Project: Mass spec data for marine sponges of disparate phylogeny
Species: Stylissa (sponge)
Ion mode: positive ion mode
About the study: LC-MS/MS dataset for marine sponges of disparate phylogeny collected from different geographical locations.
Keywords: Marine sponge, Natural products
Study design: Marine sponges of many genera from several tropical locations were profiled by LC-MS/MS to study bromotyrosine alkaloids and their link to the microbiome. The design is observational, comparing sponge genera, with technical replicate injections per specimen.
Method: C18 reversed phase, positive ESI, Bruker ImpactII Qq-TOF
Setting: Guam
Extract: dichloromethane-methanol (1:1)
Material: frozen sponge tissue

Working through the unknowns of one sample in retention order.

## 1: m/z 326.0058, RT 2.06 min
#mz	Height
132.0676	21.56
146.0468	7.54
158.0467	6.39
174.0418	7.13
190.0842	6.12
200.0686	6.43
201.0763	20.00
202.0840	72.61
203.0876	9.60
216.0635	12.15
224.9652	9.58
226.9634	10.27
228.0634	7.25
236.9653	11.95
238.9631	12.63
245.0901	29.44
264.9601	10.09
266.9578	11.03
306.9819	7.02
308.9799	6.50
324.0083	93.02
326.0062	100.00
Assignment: Best ion formula, uncertain: C11H11BrN5O2+. What was isolated is the M+2 isotope of that ion. Confidence 0.59.

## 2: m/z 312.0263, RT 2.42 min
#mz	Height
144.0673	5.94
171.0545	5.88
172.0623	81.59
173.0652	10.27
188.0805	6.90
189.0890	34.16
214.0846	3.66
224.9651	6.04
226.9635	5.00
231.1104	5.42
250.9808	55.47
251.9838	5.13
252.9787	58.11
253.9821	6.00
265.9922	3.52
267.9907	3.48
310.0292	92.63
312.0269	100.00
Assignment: Best ion formula, uncertain: C11H13BrN5O+. What was isolated is the M+2 isotope of that ion. Confidence 0.72.

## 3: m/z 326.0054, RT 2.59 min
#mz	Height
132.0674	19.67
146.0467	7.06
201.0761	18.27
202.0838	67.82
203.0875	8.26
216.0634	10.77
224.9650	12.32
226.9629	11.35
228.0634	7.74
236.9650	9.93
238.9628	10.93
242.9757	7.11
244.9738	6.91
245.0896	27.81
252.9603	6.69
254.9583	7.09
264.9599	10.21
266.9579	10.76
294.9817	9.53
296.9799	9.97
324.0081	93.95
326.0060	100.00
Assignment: Best ion formula, uncertain: C11H11BrN5O2+. What was isolated is the M+2 isotope of that ion. Confidence 0.52.

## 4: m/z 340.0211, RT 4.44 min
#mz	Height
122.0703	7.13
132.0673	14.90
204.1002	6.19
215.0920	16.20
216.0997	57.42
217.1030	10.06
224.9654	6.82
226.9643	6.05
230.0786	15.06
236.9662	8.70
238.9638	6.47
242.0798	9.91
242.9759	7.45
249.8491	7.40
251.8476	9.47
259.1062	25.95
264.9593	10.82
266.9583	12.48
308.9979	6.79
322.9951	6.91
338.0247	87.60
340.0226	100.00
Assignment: Best ion formula, uncertain: C12H13BrN5O2+. What was isolated is the M+2 isotope of that ion. Confidence 0.63.

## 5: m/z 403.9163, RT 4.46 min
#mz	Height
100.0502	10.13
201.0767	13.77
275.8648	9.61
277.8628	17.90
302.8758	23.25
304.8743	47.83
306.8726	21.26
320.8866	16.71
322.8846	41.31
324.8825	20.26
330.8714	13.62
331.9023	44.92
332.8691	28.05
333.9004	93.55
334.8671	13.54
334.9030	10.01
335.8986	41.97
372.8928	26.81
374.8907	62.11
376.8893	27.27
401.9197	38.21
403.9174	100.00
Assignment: Reads as inorganic or metal-containing ion. Confidence 0.80.

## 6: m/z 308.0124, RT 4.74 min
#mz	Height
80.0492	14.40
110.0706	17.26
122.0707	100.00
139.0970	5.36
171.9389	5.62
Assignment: Ion C11H11BrN5O+, likely [M+H]+ of C11H10BrN5O; structure open. Confidence 0.72.
Peak formulas, by exact mass: 80.0492 = C5H6N+; 110.0706 = C5H8N3+; 122.0707 = C6H8N3+; 171.9389 = C5H3BrNO+

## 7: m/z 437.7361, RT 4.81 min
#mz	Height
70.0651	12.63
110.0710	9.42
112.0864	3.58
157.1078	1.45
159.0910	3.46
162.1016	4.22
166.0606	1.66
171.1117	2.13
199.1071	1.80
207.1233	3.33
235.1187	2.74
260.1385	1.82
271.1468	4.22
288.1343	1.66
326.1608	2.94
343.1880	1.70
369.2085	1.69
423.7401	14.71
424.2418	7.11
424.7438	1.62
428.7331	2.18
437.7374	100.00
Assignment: By mass alone: 159.0910 C10H11N2+, 70.0651 C4H8N+. Often a marker: 159.0910 (tryptophan immonium), 70.0651 (proline immonium); isomers are possible. Formula: undetermined. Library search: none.

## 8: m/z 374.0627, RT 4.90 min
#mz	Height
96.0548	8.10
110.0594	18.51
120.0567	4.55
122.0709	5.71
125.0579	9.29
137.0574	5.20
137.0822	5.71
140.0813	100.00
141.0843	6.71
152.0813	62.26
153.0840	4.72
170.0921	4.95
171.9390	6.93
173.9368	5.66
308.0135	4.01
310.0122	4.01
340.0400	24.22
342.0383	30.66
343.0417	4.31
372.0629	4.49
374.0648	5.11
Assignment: Best ion formula, uncertain: C13H19BrN5O3+. What was isolated is the M+2 isotope of that ion. Confidence 0.69.

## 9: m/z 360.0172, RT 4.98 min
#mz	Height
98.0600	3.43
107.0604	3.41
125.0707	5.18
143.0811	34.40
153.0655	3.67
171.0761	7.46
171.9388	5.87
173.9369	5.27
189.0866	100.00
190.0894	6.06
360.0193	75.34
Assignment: [M+H]+ of C12H14BrN3O5; a weak lead is CC1(COC(=O)c2cc(Br)c[nH]2)NC=NC(C(=O)O)C1O or something close to it. Class: Carboxylic acids and derivatives. Confidence 0.51.
Peak formulas, by exact mass: 125.0707 = C6H9N2O+; 143.0811 = C6H11N2O2+; 171.0761 = C7H11N2O3+; 171.9388 = C5H3BrNO+; 189.0866 = C7H13N2O4+; 360.0193 = C12H15BrN3O5+ (precursor)
Structure candidates for C12H14BrN3O5 [M+H]+, most likely first: CC1(COC(=O)c2cc(Br)c[nH]2)NC=NC(C(=O)O)C1O (0.36); O=C(OCC1(CO)CC(C(=O)O)N=CN1)c1cc(Br)c[nH]1 (in silico) (0.04); none of these (0.60)

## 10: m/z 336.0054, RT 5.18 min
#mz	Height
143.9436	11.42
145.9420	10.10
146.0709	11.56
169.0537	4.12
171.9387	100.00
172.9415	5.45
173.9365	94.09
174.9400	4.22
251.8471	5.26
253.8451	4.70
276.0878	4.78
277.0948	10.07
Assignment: Reads as inorganic or metal-containing ion. Confidence 0.80.

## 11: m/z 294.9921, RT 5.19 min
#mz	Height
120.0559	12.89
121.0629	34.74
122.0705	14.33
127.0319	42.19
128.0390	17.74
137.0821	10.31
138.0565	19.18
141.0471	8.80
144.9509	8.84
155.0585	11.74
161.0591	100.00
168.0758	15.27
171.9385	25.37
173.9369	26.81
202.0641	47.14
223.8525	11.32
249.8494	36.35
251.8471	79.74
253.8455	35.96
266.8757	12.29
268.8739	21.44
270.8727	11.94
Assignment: Formula: undetermined. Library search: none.

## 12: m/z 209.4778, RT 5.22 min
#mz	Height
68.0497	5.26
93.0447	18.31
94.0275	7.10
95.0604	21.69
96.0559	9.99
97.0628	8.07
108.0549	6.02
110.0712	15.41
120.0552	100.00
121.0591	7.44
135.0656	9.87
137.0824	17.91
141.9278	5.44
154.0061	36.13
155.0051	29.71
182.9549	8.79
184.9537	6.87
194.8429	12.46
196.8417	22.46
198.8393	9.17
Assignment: Formula: undetermined. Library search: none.

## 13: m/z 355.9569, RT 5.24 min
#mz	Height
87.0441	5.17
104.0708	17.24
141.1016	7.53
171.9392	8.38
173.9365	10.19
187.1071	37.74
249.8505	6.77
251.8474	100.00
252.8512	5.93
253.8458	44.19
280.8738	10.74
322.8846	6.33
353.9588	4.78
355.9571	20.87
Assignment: By mass alone: 104.0708 C4H10NO2+, 87.0441 C4H7O2+. Formula: undetermined. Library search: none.

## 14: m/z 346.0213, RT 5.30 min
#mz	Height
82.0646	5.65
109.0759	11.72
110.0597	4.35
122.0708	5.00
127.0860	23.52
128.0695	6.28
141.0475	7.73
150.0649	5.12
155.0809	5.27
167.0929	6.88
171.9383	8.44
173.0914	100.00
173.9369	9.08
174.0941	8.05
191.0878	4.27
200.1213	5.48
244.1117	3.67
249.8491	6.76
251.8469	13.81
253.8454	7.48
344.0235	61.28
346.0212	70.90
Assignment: Best ion formula, uncertain: C12H15BrN3O4+. What was isolated is the M+2 isotope of that ion. Confidence 0.59.

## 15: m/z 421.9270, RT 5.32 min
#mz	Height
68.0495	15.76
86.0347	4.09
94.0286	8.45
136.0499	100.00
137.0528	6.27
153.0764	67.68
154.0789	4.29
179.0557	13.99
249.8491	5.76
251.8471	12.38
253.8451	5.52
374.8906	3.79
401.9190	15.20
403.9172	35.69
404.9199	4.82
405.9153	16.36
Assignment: Neutral losses: H2O to 403.9172, HF to 401.9190. By mass alone: 68.0495 C4H6N+. Formula: undetermined. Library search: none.

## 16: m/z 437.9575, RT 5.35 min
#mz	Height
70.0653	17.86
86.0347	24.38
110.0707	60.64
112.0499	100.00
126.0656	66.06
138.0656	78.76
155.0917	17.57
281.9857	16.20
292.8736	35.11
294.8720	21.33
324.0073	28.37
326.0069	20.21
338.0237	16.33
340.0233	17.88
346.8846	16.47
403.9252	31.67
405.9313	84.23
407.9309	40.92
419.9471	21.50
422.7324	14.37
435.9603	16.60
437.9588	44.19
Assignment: Neutral losses: H2O to 419.9471, CH4O to 405.9313. By mass alone: 70.0653 C4H8N+. Often a marker: 70.0653 (proline immonium); isomers are possible. Formula: undetermined. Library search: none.

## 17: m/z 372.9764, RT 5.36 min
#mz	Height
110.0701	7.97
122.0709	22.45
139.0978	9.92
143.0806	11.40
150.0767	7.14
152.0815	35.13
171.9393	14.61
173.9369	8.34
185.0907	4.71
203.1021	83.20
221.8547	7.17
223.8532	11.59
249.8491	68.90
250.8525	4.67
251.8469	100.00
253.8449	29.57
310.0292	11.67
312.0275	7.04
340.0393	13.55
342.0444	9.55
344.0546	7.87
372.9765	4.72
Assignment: Reads as inorganic or metal-containing ion. A better scan would help confirm this. Confidence 0.71.

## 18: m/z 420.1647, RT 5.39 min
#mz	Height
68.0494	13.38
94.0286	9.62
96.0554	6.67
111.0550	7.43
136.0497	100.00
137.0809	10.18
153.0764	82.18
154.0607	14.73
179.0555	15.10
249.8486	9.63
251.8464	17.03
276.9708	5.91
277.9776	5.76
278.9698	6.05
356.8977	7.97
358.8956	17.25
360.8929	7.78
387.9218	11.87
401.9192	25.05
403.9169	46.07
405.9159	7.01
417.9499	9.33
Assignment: By mass alone: 111.0550 C5H7N2O+, 68.0494 C4H6N+. Formula: undetermined. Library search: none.

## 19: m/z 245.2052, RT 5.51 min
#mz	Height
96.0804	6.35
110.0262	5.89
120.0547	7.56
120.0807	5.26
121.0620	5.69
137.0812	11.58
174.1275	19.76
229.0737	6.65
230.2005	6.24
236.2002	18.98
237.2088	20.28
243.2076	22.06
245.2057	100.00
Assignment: Formula: undetermined. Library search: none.

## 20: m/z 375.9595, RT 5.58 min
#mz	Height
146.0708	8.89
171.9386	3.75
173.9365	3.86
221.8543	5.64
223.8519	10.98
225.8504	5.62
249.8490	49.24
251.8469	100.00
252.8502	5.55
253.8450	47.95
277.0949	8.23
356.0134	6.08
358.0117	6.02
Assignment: Reads as inorganic or metal-containing ion. Confidence 0.80.

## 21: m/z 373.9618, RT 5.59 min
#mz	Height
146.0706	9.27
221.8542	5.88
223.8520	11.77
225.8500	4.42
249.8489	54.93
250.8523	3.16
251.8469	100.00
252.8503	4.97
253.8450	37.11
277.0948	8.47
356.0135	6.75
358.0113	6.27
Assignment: Reads as inorganic or metal-containing ion. Confidence 0.80.

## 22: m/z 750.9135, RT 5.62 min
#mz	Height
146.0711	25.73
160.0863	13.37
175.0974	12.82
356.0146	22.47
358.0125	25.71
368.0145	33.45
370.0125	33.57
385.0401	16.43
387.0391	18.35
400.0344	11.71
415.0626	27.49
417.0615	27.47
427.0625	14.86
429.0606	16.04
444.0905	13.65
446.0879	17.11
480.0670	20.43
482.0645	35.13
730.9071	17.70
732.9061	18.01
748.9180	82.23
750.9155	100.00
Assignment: Neutral losses: H2O to 732.9061, HF to 730.9071. Formula: undetermined. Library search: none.
